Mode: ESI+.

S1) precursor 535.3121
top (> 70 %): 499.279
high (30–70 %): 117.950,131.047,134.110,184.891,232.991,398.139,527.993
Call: Ion formula C26H47O11+; adduct and structure open. Another ion of the same compound would help confirm this. It comes off at 379 s.

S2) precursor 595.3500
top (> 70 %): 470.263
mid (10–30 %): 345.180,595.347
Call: C33H47N4O6+; most likely C33H46N4O6 as [M+H]+. No structure assigned. Estimated probability 0.83. It comes off at 383 s.
Annotated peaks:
  595.347 C33H47N4O6+ (precursor)
  470.263 C26H36N3O5+
  345.180 C19H25N2O4+

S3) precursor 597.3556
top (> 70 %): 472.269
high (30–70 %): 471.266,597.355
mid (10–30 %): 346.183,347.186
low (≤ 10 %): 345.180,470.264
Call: C33H47N4O6+; most likely C33H46N4O6 as [M+H]+. No structure assigned. What was isolated is the M+2 isotope of that ion. Estimated probability 0.74. It comes off at 387 s.

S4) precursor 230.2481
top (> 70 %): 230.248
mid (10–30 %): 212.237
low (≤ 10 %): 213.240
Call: C14H32NO+; most likely C14H31NO as [M+H]+. No structure assigned. Estimated probability 0.97. It comes off at 387 s.
Annotated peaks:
  230.248 C14H32NO+ (precursor)
  212.237 C14H30N+ (loss of H2O)

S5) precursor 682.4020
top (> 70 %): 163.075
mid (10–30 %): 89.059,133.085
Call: Ion formula probably C32H60NO14+. This scan alone may not settle the call. Estimated probability 0.71. It comes off at 393 s.
Annotated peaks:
  163.075 C10H11O2+
  133.085 C6H13O3+
  89.059 C4H9O2+

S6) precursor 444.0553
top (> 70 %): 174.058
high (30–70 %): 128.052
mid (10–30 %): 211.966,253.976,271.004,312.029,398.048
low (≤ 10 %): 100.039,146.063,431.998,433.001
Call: Likely Cc1onc(-c2c(Cl)cccc2Cl)c1C(=O)NCC1NC(C(=O)O)C(C)(C)S1 (C18H19Cl2N3O4S, [M+H]+). Estimated probability 0.74. It comes off at 397 s.
Structure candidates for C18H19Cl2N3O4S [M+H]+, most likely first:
  74% Cc1onc(-c2c(Cl)cccc2Cl)c1C(=O)NCC1NC(C(=O)O)C(C)(C)S1
  26% none of these
Annotated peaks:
  398.048 C17H18Cl2N3O2S+ (loss of CH2O2)
  312.029 C13H12Cl2N3O2+
  253.976 C11H6Cl2NO2+ (piece *C(=O)c1c(-c2c(Cl)cccc2Cl)noc1C)
  211.966 C9H4Cl2NO+
  174.058 C7H12NO2S+ (piece *CC1NC(C(=O)O)C(C)(C)S1)
  146.063 C6H12NOS+
  128.052 C6H10NS+
  100.039 C4H6NO2+

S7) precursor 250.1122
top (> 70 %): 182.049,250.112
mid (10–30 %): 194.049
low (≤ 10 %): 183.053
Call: Tentatively N-(3-methylbut-2-enyl)-2-methylsulfanyl-7H-purin-6-amine, CSc1nc(NCC=C(C)C)c2[nH]cnc2n1 (C11H15N5S, [M+H]+). Estimated probability 0.61. It comes off at 401 s.
Structure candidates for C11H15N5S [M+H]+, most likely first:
  61% N-(3-methylbut-2-enyl)-2-methylsulfanyl-7H-purin-6-amine, CSc1nc(NCC=C(C)C)c2[nH]cnc2n1
  39% none of these
Annotated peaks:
  250.112 C11H16N5S+ (precursor)
  194.049 C7H8N5S+ (loss of C4H8)
  182.049 C6H8N5S+ (loss of C5H8)

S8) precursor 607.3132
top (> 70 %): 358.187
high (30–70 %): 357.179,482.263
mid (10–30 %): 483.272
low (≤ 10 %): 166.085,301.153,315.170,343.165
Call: Ion formula probably C33H43N4O7+. Class: Tetrapyrroles and derivatives. This scan alone may not settle the call. Estimated probability 0.87. It comes off at 402 s.
Annotated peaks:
  483.272 C29H39O6+
  482.263 C27H36N3O5+
  358.187 C20H26N2O4+•
  357.179 C20H25N2O4+
  315.170 C18H23N2O3+
  301.153 C17H21N2O3+
  166.085 C9H12NO2+

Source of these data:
Source given for the study: environmental samples
Instrument: LTQ Orbitrap Elite
Study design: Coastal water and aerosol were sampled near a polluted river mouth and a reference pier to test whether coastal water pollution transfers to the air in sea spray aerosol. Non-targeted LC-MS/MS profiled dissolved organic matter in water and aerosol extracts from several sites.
This injection: extract: PPL solid-phase extraction; site: Tijuana River; setting: river water (Tijuana River); latitude and longitude as deposited: 32.55 N, 117.08 W; method: LC-MS/MS positive mode, LTQ Orbitrap Elite; material: seawater or river water
Project: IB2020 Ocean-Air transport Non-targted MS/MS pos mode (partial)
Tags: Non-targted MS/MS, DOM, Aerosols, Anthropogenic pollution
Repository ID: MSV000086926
